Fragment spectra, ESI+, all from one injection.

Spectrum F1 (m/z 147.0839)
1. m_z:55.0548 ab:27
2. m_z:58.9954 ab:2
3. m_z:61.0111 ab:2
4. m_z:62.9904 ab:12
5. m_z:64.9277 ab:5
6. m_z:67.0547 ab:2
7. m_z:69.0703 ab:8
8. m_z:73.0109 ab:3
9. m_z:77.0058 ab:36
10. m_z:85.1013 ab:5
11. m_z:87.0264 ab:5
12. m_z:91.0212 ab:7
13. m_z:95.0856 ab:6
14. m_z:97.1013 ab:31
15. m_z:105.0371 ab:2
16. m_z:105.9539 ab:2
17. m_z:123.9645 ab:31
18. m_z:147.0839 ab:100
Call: Ion C7H15OS+, likely [M+H]+ of C7H14OS; structure open. It comes off at 2.0 min.
Peaks:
  55.0548 C4H7+ (loss of C3H8OS)
  58.9954 C2H3S+ (loss of C5H12O)
  61.0111 C2H5S+ (loss of C5H10O)
  62.9904 CH3OS+ (loss of C6H12)
  67.0547 C5H7+ (loss of C2H8OS)
  69.0703 C5H9+ (loss of C2H6OS)
  73.0109 C3H5S+ (loss of C4H10O)
  77.0058 C2H5OS+ (loss of C5H10)
  85.1013 C6H13+ (loss of CH2OS)
  87.0264 C4H7S+ (loss of C3H8O)
  91.0212 C3H7OS+ (loss of C4H8)
  95.0856 C7H11+ (loss of H4OS)
  97.1013 C7H13+ (loss of H2OS)
  105.0371 C4H9OS+ (loss of C3H6)
  147.0839 precursor

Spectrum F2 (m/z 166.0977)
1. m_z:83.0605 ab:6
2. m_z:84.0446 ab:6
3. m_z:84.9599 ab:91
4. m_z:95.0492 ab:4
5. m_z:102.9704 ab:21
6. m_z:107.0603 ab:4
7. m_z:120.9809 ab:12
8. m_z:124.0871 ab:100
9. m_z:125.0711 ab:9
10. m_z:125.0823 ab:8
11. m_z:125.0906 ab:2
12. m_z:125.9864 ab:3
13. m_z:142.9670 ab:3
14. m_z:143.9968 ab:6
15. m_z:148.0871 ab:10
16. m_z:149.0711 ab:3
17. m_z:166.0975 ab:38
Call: Tentative composition C8H12N3O+. It comes off at 2.0 min.

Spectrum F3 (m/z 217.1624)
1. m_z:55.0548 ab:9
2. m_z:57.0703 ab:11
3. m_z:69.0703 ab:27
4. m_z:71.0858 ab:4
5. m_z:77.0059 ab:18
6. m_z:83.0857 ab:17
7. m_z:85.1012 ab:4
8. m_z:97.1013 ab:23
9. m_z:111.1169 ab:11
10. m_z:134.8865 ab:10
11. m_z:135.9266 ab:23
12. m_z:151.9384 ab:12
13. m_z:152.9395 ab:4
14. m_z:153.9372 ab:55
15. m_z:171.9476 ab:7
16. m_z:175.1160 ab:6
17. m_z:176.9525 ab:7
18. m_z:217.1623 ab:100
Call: Ion C12H25OS+, likely [M+H]+ of C12H24OS; structure open. It comes off at 2.1 min.
Peaks:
  55.0548 C4H7+
  57.0703 C4H9+
  69.0703 C5H9+
  71.0858 C5H11+
  77.0059 C2H5OS+
  83.0857 C6H11+
  85.1012 C6H13+
  97.1013 C7H13+
  111.1169 C8H15+
  175.1160 C9H19OS+ (loss of C3H6)
  217.1623 precursor
Chance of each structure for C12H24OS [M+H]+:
  CCCCCCCCCCCC=S=O (in silico) 0.15
  none of these 0.85

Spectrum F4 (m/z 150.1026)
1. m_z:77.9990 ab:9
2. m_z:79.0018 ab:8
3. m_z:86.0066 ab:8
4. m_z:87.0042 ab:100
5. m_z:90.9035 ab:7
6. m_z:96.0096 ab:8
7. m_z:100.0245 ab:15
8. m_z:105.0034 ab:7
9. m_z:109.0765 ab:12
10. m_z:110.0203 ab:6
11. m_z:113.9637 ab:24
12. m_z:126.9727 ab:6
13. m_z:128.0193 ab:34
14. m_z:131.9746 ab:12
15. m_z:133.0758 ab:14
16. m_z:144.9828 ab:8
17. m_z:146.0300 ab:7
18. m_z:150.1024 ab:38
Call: Tentative composition C8H12N3+. The call may need more than this one scan. Some main peaks are unassigned, so the spectrum may be mixed. It comes off at 2.1 min.

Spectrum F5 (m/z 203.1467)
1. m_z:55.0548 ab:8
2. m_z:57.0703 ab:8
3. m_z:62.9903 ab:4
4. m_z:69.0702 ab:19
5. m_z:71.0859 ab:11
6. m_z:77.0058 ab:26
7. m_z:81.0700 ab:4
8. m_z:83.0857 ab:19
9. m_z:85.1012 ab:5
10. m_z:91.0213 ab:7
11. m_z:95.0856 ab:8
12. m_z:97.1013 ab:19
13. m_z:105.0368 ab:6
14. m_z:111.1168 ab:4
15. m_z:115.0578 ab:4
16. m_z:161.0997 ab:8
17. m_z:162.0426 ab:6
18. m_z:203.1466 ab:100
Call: Ion C11H23OS+, likely [M+H]+ of C11H22OS; structure open. It comes off at 2.1 min.
Peaks:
  55.0548 C4H7+
  57.0703 C4H9+
  62.9903 CH3OS+
  69.0702 C5H9+
  71.0859 C5H11+
  77.0058 C2H5OS+
  81.0700 C6H9+
  83.0857 C6H11+
  85.1012 C6H13+
  91.0213 C3H7OS+
  95.0856 C7H11+
  97.1013 C7H13+
  105.0368 C4H9OS+ (loss of C7H14)
  111.1168 C8H15+ (loss of C3H8OS)
  115.0578 C6H11S+ (loss of C5H12O)
  161.0997 C8H17OS+ (loss of C3H6)
  203.1466 precursor

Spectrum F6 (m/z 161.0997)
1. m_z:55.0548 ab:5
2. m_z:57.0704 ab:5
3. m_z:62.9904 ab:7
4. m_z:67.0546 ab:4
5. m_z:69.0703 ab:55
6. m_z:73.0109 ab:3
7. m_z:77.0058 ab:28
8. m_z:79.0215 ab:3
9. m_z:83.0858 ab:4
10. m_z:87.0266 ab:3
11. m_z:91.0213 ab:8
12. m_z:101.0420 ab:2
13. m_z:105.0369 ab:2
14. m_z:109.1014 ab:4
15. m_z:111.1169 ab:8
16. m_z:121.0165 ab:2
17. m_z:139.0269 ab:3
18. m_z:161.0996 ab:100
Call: Ion C8H17OS+, likely [M+H]+ of C8H16OS; structure open. It comes off at 2.1 min.
Peaks:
  55.0548 C4H7+
  57.0704 C4H9+
  62.9904 CH3OS+ (loss of C7H14)
  67.0546 C5H7+ (loss of C3H10OS)
  69.0703 C5H9+ (loss of C3H8OS)
  73.0109 C3H5S+ (loss of C5H12O)
  77.0058 C2H5OS+ (loss of C6H12)
  79.0215 C2H7OS+ (loss of C6H10)
  83.0858 C6H11+ (loss of C2H6OS)
  87.0266 C4H7S+ (loss of C4H10O)
  91.0213 C3H7OS+ (loss of C5H10)
  101.0420 C5H9S+ (loss of C3H8O)
  109.1014 C8H13+ (loss of H4OS)
  111.1169 C8H15+ (loss of H2OS)
  161.0996 precursor
Chance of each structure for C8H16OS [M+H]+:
  1-sulfinyloctane, CCCCCCCC=S=O 0.14
  3-butyl-1-oxido-2,3,4,5-tetrahydrothiophen-1-ium, CCCCC1CC[S+]([O-])C1 0.04
  2,4,6-trimethylthiane 1-oxide, CC1CC(C)S(=O)C(C)C1 0.04
  none of these 0.78

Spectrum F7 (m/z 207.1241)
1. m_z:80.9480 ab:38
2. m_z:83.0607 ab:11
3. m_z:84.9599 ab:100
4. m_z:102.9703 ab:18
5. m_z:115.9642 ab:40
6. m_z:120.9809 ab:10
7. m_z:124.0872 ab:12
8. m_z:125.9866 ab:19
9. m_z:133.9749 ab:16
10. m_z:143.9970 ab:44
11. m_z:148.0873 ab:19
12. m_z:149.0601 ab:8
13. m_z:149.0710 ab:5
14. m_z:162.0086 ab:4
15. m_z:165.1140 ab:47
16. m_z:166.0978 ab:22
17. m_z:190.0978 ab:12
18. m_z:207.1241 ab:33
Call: The ion is C10H15N4O+. A better scan would help confirm this. Some main peaks are unassigned, so the spectrum may be mixed. It comes off at 2.1 min.

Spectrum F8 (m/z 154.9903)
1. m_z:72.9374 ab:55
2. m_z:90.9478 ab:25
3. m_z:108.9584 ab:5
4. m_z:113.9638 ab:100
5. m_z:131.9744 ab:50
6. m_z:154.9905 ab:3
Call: Reads as inorganic or metal-containing ion. It comes off at 2.1 min.

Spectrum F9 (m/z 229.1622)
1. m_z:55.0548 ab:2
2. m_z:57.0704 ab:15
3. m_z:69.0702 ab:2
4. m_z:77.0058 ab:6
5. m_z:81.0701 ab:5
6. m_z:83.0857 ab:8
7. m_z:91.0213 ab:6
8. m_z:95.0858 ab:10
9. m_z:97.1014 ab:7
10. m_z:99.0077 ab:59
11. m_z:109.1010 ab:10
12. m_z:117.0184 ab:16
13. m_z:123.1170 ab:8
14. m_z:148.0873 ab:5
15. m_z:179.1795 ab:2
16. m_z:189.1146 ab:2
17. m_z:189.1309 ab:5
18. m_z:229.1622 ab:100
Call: Tentative composition C13H25OS+. The call may need more than this one scan. It comes off at 2.1 min.

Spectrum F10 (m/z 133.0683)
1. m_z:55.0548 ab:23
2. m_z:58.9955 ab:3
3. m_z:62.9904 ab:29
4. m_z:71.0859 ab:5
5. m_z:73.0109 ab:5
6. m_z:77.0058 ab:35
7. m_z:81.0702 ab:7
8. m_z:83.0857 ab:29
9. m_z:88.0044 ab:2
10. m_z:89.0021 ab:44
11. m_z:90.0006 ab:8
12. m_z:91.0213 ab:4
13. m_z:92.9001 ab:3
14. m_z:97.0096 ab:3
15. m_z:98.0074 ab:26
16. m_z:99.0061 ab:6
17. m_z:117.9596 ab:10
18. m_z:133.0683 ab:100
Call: Ion C6H13OS+, likely [M+H]+ of C6H12OS; structure open. It comes off at 2.1 min.
Peaks:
  55.0548 C4H7+ (loss of C2H6OS)
  58.9955 C2H3S+ (loss of C4H10O)
  62.9904 CH3OS+ (loss of C5H10)
  71.0859 C5H11+ (loss of CH2OS)
  73.0109 C3H5S+ (loss of C3H8O)
  77.0058 C2H5OS+ (loss of C4H8)
  81.0702 C6H9+ (loss of H4OS)
  83.0857 C6H11+ (loss of H2OS)
  91.0213 C3H7OS+ (loss of C3H6)
  133.0683 precursor
Chance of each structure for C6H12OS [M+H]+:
  1-sulfinylhexane, CCCCCC=S=O 0.13
  none of these 0.87

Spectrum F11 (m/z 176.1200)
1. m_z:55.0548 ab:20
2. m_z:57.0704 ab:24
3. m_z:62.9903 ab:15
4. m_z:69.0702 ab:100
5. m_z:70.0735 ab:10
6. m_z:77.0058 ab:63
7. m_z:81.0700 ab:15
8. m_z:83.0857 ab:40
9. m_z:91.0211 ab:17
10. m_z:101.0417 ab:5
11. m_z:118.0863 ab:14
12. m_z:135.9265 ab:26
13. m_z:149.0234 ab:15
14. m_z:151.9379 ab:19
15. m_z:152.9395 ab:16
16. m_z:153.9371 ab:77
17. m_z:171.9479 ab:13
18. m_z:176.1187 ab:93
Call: Ion C10H14N3+, likely [M+H]+ of C10H13N3; structure open. It comes off at 2.1 min.

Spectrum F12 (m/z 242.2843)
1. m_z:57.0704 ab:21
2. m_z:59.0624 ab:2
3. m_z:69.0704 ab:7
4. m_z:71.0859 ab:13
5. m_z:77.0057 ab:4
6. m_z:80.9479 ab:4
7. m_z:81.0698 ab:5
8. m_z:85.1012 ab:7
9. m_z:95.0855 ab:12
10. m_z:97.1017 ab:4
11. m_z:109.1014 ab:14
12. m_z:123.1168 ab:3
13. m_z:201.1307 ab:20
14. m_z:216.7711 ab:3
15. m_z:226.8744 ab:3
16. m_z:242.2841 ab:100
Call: The ion is C16H36N+. It comes off at 2.1 min.

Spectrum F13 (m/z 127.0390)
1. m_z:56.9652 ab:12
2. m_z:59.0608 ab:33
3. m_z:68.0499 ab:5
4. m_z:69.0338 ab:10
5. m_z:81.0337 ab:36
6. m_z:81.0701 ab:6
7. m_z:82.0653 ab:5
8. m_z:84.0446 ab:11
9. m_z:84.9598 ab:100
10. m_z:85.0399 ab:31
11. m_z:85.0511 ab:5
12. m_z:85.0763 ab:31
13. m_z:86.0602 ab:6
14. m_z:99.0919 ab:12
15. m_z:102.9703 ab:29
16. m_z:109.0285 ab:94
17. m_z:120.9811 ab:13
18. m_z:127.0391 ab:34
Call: Tentative composition C6H7O3+. It comes off at 2.1 min.

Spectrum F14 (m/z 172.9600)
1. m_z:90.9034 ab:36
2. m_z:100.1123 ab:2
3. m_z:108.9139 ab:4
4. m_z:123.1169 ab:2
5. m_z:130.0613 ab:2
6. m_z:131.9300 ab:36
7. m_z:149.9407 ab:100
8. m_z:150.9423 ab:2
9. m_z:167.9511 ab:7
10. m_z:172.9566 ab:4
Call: Reads as inorganic or metal-containing ion. It comes off at 2.2 min.

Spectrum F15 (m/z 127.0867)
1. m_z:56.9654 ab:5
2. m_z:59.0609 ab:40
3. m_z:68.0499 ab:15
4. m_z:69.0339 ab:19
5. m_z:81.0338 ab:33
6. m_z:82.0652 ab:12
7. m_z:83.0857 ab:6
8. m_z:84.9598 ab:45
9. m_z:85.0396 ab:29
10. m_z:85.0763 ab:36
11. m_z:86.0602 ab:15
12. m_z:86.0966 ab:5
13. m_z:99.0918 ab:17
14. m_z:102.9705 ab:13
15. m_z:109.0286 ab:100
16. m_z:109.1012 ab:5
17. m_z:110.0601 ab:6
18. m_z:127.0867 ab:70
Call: Ion C6H11N2O+, likely [M+H]+ of C6H10N2O; structure open. It comes off at 2.2 min.
Peaks:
  59.0609 C2H7N2+ (loss of C4H4O)
  68.0499 C4H6N+ (loss of C2H5NO)
  69.0339 C4H5O+ (loss of C2H6N2)
  81.0338 C5H5O+ (loss of CH6N2)
  82.0652 C5H8N+ (loss of CH3NO)
  85.0396 C3H5N2O+ (loss of C3H6)
  85.0763 C4H9N2+ (loss of C2H2O)
  86.0602 C4H8NO+ (loss of C2H3N)
  99.0918 C5H11N2+ (loss of CO)
  110.0601 C6H8NO+ (loss of NH3)
  127.0867 precursor
Chance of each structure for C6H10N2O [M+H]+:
  2,4-dimethyl-4,5-dihydro-1H-pyrimidin-6-one, CC1=NC(C)CC(=O)N1 0.24
  2,5-dimethyl-4,5-dihydro-1H-pyrimidin-6-one, CC1=NCC(C)C(=O)N1 0.12
  2-methyl-1,4,5,6-tetrahydro-1,3-diazepin-7-one, CC1=NCCCC(=O)N1 0.04
  none of these 0.60

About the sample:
Mass spectrometer: Q Exactive
This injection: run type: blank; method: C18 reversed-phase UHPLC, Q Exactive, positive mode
Project: EMP 500 Metabolomics
